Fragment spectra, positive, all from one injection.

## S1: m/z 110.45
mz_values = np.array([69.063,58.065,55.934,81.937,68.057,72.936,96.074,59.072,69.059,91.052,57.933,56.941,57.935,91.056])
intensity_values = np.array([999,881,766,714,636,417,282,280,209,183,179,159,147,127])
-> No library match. No formula scored well. Eluted at 13.8 min.

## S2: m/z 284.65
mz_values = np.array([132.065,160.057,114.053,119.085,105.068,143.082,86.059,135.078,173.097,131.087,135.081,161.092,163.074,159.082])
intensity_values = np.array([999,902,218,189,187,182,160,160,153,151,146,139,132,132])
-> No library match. No formula scored well. Eluted at 13.8 min.

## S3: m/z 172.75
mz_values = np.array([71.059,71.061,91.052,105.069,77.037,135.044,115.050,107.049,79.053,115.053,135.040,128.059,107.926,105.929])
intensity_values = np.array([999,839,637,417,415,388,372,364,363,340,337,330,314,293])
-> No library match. No formula scored well. Eluted at 13.9 min.

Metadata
Source given for the study: Water
Material: drinking water passive sampler extract
Method: in-house method, reversed-phase LC-HRMS
